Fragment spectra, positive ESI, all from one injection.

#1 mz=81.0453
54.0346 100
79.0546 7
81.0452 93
Ion C4H5N2+, likely [M+H]+ of C4H4N2; structure open. RT = 9.1 min.
Possible structures (probability): Pyrimidine, c1cncnc1 as [M+H]+ (0.27); Pyridazine, c1ccnnc1 as [M+H]+ (0.07); Pyrazine, c1cnccn1 as [M+H]+ (0.06); Succinonitrile, N#CCCC#N as [M+H]+ (0.05); 1H-imidazol-5-ylmethanol, OCc1cnc[nH]1 as [M+H-H2O]+ (0.04); none of these (0.51)
Assigned peaks: 81.0452 C4H5N2+ (precursor); 54.0346 C3H4N+ loss of HCN

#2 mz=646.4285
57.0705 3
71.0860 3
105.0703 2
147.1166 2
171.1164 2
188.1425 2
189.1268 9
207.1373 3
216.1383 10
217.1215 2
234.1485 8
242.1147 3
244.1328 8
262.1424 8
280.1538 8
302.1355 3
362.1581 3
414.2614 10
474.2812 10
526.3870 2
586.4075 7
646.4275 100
Ion C35H61NNaO8+, likely [M+Na]+ of C35H61NO8; structure open. RT = 9.1 min.
Assigned peaks: 646.4275 C35H61NNaO8+ (precursor); 586.4075 C33H57NNaO6+ loss of C2H4O2; 474.2812 C25H41NNaO6+ loss of C10H20O2; 414.2614 C23H37NNaO4+; 362.1581 C17H25NNaO6+; 302.1355 C15H21NNaO4+; 262.1424 C13H21NNaO3+; 242.1147 C13H17NNaO2+; 216.1383 C14H18NO+; 189.1268 C13H17O+; 188.1425 C11H19NNa+; 171.1164 C13H15+; 147.1166 C11H15+; 105.0703 C8H9+; 71.0860 C5H11+; 57.0705 C4H9+

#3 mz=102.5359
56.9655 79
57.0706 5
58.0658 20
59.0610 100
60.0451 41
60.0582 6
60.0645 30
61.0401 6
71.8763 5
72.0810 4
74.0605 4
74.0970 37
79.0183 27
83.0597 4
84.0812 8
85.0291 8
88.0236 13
Formula: undetermined. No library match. RT = 9.1 min

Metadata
Mass spectrometer: Q Exactive Plus
This injection: state: NC; extract: methanol/dichloromethane/ethyl acetate/acetonitrile 1:1:1:1; material: backyard soil; method: C18 reverse phase, positive mode, Q Exactive Plus; setting: city: Apex
Data set: Universtiy of Oklahoma USA soils 2019
Tags: soil, citizen science
